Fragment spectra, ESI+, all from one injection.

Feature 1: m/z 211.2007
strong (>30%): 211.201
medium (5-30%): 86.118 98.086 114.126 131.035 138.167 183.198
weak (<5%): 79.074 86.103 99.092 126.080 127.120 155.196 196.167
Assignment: No formula scored well. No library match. Retention time: 277 s.

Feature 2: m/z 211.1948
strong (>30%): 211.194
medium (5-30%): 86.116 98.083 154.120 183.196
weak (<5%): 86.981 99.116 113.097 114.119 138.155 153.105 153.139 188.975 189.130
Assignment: No formula scored well. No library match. Retention time: 293 s.

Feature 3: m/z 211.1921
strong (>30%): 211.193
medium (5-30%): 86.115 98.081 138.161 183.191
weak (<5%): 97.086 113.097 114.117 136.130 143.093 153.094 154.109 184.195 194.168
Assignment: No formula scored well. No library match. Retention time: 297 s.

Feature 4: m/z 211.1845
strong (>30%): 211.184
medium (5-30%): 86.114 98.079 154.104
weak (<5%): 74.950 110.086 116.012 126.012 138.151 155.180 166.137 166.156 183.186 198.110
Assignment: No formula scored well. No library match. Retention time: 310 s.

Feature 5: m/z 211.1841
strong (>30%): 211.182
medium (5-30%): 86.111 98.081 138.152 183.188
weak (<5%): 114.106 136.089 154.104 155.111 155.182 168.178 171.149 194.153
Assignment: Neutral losses: CO to 183.188, HNCO to 168.178. No formula scored well. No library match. Retention time: 313 s.

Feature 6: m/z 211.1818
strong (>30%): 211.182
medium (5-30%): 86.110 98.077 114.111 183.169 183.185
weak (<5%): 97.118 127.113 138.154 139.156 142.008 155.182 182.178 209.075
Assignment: Low-mass fragments fit 127.113 C8H15O+. No formula scored well. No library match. Retention time: 318 s.

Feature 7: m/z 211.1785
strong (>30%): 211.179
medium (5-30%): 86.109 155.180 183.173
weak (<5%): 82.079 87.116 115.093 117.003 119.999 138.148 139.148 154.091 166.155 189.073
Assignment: Low-mass fragments fit 87.116 C6H15+. No formula scored well. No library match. Retention time: 324 s.

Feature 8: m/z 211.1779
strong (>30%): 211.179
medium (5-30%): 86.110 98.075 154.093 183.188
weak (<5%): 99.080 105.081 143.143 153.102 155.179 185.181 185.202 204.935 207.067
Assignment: Low-mass fragments fit 155.179 C11H23+. No formula scored well. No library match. Retention time: 326 s.

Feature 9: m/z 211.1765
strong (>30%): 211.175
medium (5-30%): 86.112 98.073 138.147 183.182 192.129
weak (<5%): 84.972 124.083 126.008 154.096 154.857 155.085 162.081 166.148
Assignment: Neutral losses: CO to 183.182. No formula scored well. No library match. Retention time: 330 s.

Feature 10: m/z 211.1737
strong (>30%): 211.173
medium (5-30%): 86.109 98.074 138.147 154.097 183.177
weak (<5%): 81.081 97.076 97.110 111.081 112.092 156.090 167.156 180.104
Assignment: No formula scored well. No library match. Retention time: 336 s.

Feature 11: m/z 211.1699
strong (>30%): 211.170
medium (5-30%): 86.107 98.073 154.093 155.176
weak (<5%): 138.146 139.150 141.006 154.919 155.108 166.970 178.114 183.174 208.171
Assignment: Neutral losses: CO to 183.174, C4H8 to 155.108. No formula scored well. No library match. Retention time: 343 s.

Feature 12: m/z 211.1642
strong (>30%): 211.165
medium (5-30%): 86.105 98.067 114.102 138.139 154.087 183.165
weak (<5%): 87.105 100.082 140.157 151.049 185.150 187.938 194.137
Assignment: Neutral losses: NH3 to 194.137. No formula scored well. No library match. Retention time: 356 s.

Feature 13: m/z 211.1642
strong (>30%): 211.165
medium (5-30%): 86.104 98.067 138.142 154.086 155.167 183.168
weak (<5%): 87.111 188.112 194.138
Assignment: Neutral losses: NH3 to 194.138, CO to 183.168. No formula scored well. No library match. Retention time: 357 s.

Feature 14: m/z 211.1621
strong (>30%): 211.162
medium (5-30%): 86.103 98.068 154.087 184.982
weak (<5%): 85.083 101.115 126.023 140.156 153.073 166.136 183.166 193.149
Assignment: Neutral losses: CO to 183.166. No formula scored well. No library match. Retention time: 360 s.

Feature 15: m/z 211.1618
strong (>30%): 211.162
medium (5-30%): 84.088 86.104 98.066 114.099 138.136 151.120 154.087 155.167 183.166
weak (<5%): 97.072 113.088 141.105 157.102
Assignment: Neutral losses: CO to 183.166. No formula scored well. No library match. Retention time: 360 s.

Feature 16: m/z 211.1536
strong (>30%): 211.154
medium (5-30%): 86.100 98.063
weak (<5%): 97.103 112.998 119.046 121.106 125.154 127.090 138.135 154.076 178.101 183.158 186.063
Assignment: Neutral losses: CO to 183.158, C3H2O3 to 125.154. No formula scored well. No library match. Retention time: 375 s.

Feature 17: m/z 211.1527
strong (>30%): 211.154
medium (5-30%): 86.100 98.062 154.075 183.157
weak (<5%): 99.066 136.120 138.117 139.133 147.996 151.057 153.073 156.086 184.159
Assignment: Neutral losses: CO to 183.157, C2H5NO2 to 136.120. No formula scored well. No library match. Retention time: 376 s.

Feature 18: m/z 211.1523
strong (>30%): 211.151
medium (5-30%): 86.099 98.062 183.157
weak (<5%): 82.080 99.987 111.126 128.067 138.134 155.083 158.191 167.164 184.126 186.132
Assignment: Neutral losses: CO to 183.157. No formula scored well. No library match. Retention time: 377 s.

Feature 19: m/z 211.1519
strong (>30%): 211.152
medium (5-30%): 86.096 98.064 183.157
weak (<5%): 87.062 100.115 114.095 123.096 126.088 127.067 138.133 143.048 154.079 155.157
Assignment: Neutral losses: CO to 183.157. Low-mass fragments fit 86.096 C5H12N+. No formula scored well. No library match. Retention time: 378 s.

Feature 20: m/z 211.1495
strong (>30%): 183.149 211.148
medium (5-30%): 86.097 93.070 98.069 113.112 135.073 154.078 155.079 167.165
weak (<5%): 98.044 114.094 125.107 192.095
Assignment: Low-mass fragments fit 93.070 C7H9+. No formula scored well. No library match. Retention time: 382 s.

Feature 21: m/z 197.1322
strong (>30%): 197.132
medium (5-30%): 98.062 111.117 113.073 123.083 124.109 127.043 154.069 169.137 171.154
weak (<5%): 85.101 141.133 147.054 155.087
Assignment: Neutral losses: CO to 169.137. No formula scored well. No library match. Retention time: 384 s.

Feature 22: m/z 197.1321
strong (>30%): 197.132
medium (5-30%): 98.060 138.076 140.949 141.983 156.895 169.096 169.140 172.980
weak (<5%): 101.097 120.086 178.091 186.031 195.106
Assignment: Tentative composition C15H17+. The call may need more than this one scan. Retention time: 385 s.

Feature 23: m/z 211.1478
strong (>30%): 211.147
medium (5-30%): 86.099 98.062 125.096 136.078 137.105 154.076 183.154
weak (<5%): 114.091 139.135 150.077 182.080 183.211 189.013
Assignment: Tentative composition C16H19+. May be an in-source fragment. Retention time: 385 s.

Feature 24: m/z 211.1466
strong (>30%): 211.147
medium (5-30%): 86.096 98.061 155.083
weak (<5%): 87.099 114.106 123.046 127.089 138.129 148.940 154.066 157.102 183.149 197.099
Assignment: Neutral losses: C4H8 to 155.083. No formula scored well. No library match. Retention time: 389 s.

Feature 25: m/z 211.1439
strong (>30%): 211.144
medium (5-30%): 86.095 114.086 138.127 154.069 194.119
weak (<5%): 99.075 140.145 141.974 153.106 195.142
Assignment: Tentatively Cyclo(proline-leucine), CC(C)CC1NC(=O)C2CCCN2C1=O or a related isomer (C11H18N2O2, [M+H]+). Retention time: 393 s.

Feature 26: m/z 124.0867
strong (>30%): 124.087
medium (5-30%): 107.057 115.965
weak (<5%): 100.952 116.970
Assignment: C6H10N3+; most likely C6H9N3 as [M+H]+. No structure assigned. Retention time: 419 s.

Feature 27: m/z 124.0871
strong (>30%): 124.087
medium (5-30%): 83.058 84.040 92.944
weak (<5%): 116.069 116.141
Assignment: Tentative composition C6H10N3+. This scan alone may not settle the call. Retention time: 420 s.

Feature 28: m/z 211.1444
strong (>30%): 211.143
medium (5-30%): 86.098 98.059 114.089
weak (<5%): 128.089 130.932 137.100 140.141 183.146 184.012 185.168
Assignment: Tentatively Cyclo(proline-leucine), CC(C)CC1NC(=O)C2CCCN2C1=O or a related isomer (C11H18N2O2, [M+H]+). Retention time: 425 s.

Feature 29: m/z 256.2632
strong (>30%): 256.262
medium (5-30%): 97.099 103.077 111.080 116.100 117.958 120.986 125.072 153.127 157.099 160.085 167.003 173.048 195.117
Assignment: Tentative composition C16H34NO+. Retention time: 428 s.

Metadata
Mass spectrometer: maXis
Study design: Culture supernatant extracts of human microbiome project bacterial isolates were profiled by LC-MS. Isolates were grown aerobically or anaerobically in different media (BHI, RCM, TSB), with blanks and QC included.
Sample metadata: method: C18 reverse phase, positive ESI, maXis Impact HD; run type: blank
Project: HMP cultures full set
Tags: bacteria, cultures, gut
Accession: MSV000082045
